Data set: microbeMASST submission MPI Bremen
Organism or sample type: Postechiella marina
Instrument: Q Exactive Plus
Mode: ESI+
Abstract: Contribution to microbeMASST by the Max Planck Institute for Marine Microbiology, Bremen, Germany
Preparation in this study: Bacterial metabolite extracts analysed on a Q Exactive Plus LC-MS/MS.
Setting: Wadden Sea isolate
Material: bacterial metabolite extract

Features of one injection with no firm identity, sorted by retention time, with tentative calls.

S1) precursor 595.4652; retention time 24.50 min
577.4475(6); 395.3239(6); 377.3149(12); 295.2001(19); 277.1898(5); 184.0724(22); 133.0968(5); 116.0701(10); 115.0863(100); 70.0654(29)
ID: Ion C34H63N2O6+, likely [M+H]+ of C34H62N2O6; structure open.
Peak assignments: 395.3239 = C23H43N2O3+; 377.3149 = C23H41N2O2+; 295.2001 = C16H27N2O3+; 277.1898 = C16H25N2O2+; 184.0724 = C9H12O4+•; 133.0968 = C5H13N2O2+; 116.0701 = C5H10NO2+; 115.0863 = C5H11N2O+; 70.0654 = C4H8N+

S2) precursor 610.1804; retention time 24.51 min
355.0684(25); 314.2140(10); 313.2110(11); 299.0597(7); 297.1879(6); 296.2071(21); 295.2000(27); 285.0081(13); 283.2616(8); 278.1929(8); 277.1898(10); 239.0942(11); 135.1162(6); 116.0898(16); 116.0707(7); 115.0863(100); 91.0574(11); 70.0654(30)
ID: Likely siloxane background ion. This scan alone may not settle the call.

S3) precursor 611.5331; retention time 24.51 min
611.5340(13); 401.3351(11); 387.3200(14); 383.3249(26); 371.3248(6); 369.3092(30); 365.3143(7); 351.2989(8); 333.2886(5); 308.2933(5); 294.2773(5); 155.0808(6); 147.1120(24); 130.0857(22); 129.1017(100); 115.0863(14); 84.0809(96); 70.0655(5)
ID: [M+H]+ of C36H70N2O5; a weak lead is 5-amino-2-(9-undecanoyloxyicosanoylamino)pentanoic acid, CCCCCCCCCCCC(CCCCCCCC(=O)NC(CCCN)C(=O)O)OC(=O)CCCCCCCCCC or something close to it.
Peak assignments: 611.5340 = C36H71N2O5+ (precursor); 401.3351 = C22H45N2O4+; 387.3200 = C21H43N2O4+; 383.3249 = C22H43N2O3+; 371.3248 = C21H43N2O3+; 369.3092 = C21H41N2O3+; 365.3143 = C22H41N2O2+; 351.2989 = C21H39N2O2+; 333.2886 = C21H37N2O+; 308.2933 = C20H38NO+; 294.2773 = C19H36NO+; 155.0808 = C7H11N2O2+; 147.1120 = C6H15N2O2+; 130.0857 = C6H12NO2+; 129.1017 = C6H13N2O+; 115.0863 = C5H11N2O+; 84.0809 = C5H10N+; 70.0655 = C4H8N+

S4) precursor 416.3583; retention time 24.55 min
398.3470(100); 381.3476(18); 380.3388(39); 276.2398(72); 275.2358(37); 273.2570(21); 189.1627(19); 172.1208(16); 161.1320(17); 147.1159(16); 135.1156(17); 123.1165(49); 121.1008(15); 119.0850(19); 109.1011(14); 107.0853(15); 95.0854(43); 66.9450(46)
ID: Precursor loses 2 H2O to 380.3388. By mass alone: 161.1320 C12H17+, 147.1159 C11H15+, 135.1156 C10H15+, 123.1165 C9H15+, 121.1008 C9H13+, 119.0850 C9H11+, 109.1011 C8H13+, 107.0853 C8H11+, 95.0854 C7H11+.

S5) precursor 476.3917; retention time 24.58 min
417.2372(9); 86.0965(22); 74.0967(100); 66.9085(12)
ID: By mass alone: 86.0965 C5H12N+, 74.0967 C4H12N+. Formula candidates: C26H54NO6+ 0.49.

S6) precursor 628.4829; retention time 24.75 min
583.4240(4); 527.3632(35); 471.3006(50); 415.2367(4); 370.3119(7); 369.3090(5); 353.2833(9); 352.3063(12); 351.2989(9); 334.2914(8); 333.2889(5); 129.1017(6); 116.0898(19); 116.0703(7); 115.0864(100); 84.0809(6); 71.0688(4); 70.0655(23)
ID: By mass alone: 116.0703 C5H10NO2+, 115.0864 C5H11N2O+, 84.0809 C5H10N+, 70.0655 C4H8N+. Possible markers: 70.0655 (proline immonium).

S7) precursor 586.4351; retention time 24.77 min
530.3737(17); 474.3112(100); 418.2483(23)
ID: Precursor loses C4H8 to 530.3737. Formula candidates: C36H61NO3P+ 0.12.

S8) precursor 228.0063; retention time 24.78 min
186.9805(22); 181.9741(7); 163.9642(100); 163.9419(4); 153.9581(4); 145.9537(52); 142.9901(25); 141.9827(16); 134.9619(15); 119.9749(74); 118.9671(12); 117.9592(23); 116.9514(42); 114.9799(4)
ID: Likely inorganic or metal-containing ion.

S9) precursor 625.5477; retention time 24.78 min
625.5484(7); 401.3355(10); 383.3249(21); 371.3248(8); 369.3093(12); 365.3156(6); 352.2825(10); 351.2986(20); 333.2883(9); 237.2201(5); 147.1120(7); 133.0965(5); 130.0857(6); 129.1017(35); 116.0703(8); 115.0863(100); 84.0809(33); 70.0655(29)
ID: [M+H]+ of C37H72N2O5; a weak lead is CCCCCCCCCCCCCCCC(=O)OC(CCCCCCCCCCCCC)CC(=O)NC(CCCN)C(=O)O or something close to it. Likely class: Carboxylic acids and derivatives.
Possible structures for C37H72N2O5 [M+H]+ (probability): CCCCCCCCCCCCCCCC(=O)OC(CCCCCCCCCCCCC)CC(=O)NC(CCCN)C(=O)O, p=0.42; CCCCCCCCCCCCCCCC(=O)OC(CCCCCCCC)CCCCCCC(=O)NC(CCCN)C(=O)O, p=0.04; none of these, p=0.54
Peak assignments: 625.5484 = C37H73N2O5+ (precursor); 401.3355 = C22H45N2O4+; 383.3249 = C22H43N2O3+; 371.3248 = C21H43N2O3+; 369.3093 = C21H41N2O3+; 365.3156 = C22H41N2O2+; 352.2825 = C21H38NO3+; 351.2986 = C21H39N2O2+; 333.2883 = C21H37N2O+; 237.2201 = C16H29O+; 147.1120 = C6H15N2O2+; 133.0965 = C5H13N2O2+; 130.0857 = C6H12NO2+; 129.1017 = C6H13N2O+; 116.0703 = C5H10NO2+; 115.0863 = C5H11N2O+; 84.0809 = C5H10N+; 70.0655 = C4H8N+

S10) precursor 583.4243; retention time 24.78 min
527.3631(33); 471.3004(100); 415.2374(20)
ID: Ion C37H60O3P+, likely [M+H]+ of C37H59O3P; structure open. Likely class: Benzene and substituted derivatives.
Possible structures for C37H59O3P [M+H]+ (probability): CCCCC(CC)COP1Oc2c(cc(C(C)(C)C)cc2C(C)(C)C)Cc2cc(C(C)(C)C)cc(C(C)(C)C)c2O1, p=0.19; CCCCCCCCOP1Oc2c(cc(C(C)(C)C)cc2C(C)(C)C)Cc2cc(C(C)(C)C)cc(C(C)(C)C)c2O1, p=0.11; CCCCCCCCOc1c(C(C)(C)C)cc(C(C)(C)C)c2c1Cc1cc(C(C)(C)C)cc(C(C)(C)C)c1OPO2, p=0.03; none of these, p=0.67
Peak assignments: 527.3631 = C33H52O3P+ (loss of C4H8); 471.3004 = C29H44O3P+ (loss of C8H16); 415.2374 = C25H36O3P+ (loss of C12H24)

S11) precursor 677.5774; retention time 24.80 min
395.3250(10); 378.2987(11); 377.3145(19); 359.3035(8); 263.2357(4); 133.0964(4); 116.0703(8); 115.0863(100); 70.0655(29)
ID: [M+H]+ of C41H76N2O5; a weak lead is CCCC=CCC=CCCCCCCCC(=O)OC(CCCCCCCCCCC)CCCCCCCC(=O)NC(CCCN)C(=O)O or something close to it.
Peak assignments: 395.3250 = C23H43N2O3+; 378.2987 = C23H40NO3+; 377.3145 = C23H41N2O2+; 359.3035 = C23H39N2O+; 263.2357 = C18H31O+; 133.0964 = C5H13N2O2+; 116.0703 = C5H10NO2+; 115.0863 = C5H11N2O+; 70.0655 = C4H8N+

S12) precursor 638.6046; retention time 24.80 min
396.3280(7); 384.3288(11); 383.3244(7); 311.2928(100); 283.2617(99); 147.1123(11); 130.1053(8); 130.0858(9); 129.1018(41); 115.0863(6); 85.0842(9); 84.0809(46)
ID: Ion formula probably C40H80NO4+. This scan alone may not settle the call.
Peak assignments: 311.2928 = C20H39O2+; 283.2617 = C18H35O2+

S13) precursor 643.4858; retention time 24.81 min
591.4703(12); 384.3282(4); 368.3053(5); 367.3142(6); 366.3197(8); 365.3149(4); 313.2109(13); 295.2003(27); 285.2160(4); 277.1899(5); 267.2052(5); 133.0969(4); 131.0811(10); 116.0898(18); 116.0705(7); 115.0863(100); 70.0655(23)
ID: By mass alone: 131.0811 C5H11N2O2+, 116.0705 C5H10NO2+, 115.0863 C5H11N2O+, 70.0655 C4H8N+. Possible markers: 70.0655 (proline immonium).

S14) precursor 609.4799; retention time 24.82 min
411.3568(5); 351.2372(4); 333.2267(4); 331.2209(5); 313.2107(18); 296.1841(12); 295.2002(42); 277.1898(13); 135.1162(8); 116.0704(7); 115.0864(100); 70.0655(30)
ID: Ion C35H65N2O6+, likely [M+H]+ of C35H64N2O6; structure open. Likely class: Carboxylic acids and derivatives.
Peak assignments: 411.3568 = C24H47N2O3+ (loss of C11H18O3); 333.2267 = C17H33O6+; 331.2209 = C16H31N2O5+; 313.2107 = C16H29N2O4+; 296.1841 = C16H26NO4+; 295.2002 = C16H27N2O3+; 277.1898 = C16H25N2O2+; 135.1162 = C10H15+; 116.0704 = C5H10NO2+; 115.0864 = C5H11N2O+; 70.0655 = C4H8N+

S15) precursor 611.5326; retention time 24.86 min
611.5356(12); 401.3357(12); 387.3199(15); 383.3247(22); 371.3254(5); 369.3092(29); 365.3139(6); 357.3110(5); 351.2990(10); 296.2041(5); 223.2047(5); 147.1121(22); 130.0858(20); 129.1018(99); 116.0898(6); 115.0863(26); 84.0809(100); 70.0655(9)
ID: [M+H]+ of C36H70N2O5; a weak lead is 5-amino-2-(9-undecanoyloxyicosanoylamino)pentanoic acid, CCCCCCCCCCCC(CCCCCCCC(=O)NC(CCCN)C(=O)O)OC(=O)CCCCCCCCCC or something close to it.
Peak assignments: 611.5356 = C36H71N2O5+ (precursor); 401.3357 = C22H45N2O4+; 387.3199 = C21H43N2O4+; 383.3247 = C22H43N2O3+; 371.3254 = C21H43N2O3+; 369.3092 = C21H41N2O3+; 365.3139 = C22H41N2O2+; 357.3110 = C20H41N2O3+; 351.2990 = C21H39N2O2+; 223.2047 = C15H27O+; 147.1121 = C6H15N2O2+; 130.0858 = C6H12NO2+; 129.1018 = C6H13N2O+; 115.0863 = C5H11N2O+; 84.0809 = C5H10N+; 70.0655 = C4H8N+

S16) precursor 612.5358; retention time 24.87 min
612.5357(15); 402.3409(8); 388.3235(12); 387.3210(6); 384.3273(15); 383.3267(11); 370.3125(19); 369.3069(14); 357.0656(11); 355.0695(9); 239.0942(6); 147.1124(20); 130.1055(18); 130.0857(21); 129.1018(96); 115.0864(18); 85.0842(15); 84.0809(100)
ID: Ion C36H71N2O5+, likely [M+H]+ of C36H70N2O5; structure open. Likely class: Carboxylic acids and derivatives. The selected precursor is its M+1 isotope peak.

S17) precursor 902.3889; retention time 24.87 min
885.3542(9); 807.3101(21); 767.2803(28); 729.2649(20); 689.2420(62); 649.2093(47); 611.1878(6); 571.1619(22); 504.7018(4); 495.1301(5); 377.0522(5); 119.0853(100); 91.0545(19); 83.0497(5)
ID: Ion formula probably C53H62NO8P2+. Another ion of the same compound would help confirm this.
Peak assignments: 807.3101 = C46H51NO8P2+•; 689.2420 = C38H43O8P2+; 611.1878 = C39H33O3P2+; 571.1619 = C29H33O8P2+; 119.0853 = C9H11+; 91.0545 = C7H7+; 83.0497 = C5H7O+

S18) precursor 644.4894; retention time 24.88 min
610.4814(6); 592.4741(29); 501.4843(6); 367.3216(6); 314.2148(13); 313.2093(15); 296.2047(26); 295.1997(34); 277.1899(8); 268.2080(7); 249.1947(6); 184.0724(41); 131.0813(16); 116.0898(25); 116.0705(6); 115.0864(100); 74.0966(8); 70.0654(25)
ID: By mass alone: 131.0813 C5H11N2O2+, 116.0705 C5H10NO2+, 115.0864 C5H11N2O+, 74.0966 C4H12N+, 70.0654 C4H8N+. Possible markers: 70.0654 (proline immonium).

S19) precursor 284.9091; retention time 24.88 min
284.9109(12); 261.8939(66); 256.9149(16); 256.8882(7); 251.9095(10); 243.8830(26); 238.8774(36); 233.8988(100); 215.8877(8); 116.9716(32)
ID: Likely inorganic or metal-containing ion.

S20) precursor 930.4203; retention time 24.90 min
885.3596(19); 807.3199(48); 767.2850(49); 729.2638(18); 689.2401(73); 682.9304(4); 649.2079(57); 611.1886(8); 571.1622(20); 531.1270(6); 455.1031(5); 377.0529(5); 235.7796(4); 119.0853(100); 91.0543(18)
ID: By mass alone: 119.0853 C9H11+, 91.0543 C7H7+. Possible markers: 91.0543 (benzyl or tropylium).

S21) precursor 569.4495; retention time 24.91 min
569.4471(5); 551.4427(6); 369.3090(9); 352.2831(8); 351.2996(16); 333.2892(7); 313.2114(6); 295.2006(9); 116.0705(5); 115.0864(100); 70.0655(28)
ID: Ion C32H61N2O6+, likely [M+H]+ of C32H60N2O6; structure open. Likely class: Carboxylic acids and derivatives.
Peak assignments: 569.4471 = C32H61N2O6+ (precursor); 551.4427 = C32H59N2O5+ (loss of H2O); 369.3090 = C21H41N2O3+; 352.2831 = C21H38NO3+; 351.2996 = C21H39N2O2+; 333.2892 = C21H37N2O+; 313.2114 = C16H29N2O4+; 295.2006 = C16H27N2O3+; 116.0705 = C5H10NO2+; 115.0864 = C5H11N2O+; 70.0655 = C4H8N+

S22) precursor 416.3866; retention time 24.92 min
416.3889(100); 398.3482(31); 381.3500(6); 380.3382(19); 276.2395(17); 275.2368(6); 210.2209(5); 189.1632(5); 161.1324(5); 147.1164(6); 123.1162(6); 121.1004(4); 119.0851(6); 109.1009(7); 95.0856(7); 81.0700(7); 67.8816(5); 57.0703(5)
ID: The ion is C28H50NO+. Another ion of the same compound would help confirm this.
Peak assignments: 416.3889 = C28H50NO+ (precursor); 381.3500 = C28H45+ (loss of H2O + NH3); 275.2368 = C19H31O+ (loss of C9H19N); 210.2209 = C14H28N+; 189.1632 = C14H21+; 161.1324 = C12H17+; 147.1164 = C11H15+; 123.1162 = C9H15+; 121.1004 = C9H13+; 119.0851 = C9H11+; 109.1009 = C8H13+; 95.0856 = C7H11+; 81.0700 = C6H9+; 57.0703 = C4H9+

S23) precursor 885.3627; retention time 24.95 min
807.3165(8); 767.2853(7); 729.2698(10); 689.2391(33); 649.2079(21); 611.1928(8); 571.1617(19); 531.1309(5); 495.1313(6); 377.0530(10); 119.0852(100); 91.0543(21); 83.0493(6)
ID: Tentatively CC(C)(c1ccccc1)c1ccc(OP2(=O)OCC3(CO2)COP(=O)(Oc2ccc(C(C)(C)c4ccccc4)cc2C(C)(C)c2ccccc2)OC3)c(C(C)(C)c2ccccc2)c1 (C53H58O8P2, [M+H]+).
Possible structures for C53H58O8P2 [M+H]+ (probability): CC(C)(c1ccccc1)c1ccc(OP2(=O)OCC3(CO2)COP(=O)(Oc2ccc(C(C)(C)c4ccccc4)cc2C(C)(C)c2ccccc2)OC3)c(C(C)(C)c2ccccc2)c1, p=0.58; none of these, p=0.42
Peak assignments: 807.3165 = C47H53O8P2+ (loss of C6H6); 729.2698 = C41H47O8P2+ (loss of C12H12); 611.1928 = C32H37O8P2+; 571.1617 = C29H33O8P2+; 531.1309 = C26H29O8P2+; 377.0530 = C14H19O8P2+; 119.0852 = C9H11+; 91.0543 = C7H7+; 83.0493 = C5H7O+

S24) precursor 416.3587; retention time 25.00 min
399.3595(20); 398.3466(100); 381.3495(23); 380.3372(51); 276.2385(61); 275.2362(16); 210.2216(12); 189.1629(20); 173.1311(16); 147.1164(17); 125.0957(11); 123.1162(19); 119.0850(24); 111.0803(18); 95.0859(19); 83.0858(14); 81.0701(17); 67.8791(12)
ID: Precursor loses 2 H2O to 380.3372. By mass alone: 147.1164 C11H15+, 123.1162 C9H15+, 119.0850 C9H11+, 95.0859 C7H11+, 83.0858 C6H11+, 81.0701 C6H9+.

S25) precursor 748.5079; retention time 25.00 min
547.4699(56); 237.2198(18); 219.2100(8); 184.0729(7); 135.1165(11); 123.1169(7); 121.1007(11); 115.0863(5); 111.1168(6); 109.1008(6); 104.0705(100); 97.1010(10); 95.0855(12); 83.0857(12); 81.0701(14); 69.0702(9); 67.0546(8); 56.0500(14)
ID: By mass alone: 135.1165 C10H15+, 123.1169 C9H15+, 121.1007 C9H13+, 115.0863 C5H11N2O+, 111.1168 C8H15+, 109.1008 C8H13+, 104.0705 C4H10NO2+, 97.1010 C7H13+, 95.0855 C7H11+, 83.0857 C6H11+, 81.0701 C6H9+, 69.0702 C5H9+, 67.0546 C5H7+, 56.0500 C3H6N+. Formula candidates: C39H75NO10P+ 0.37.
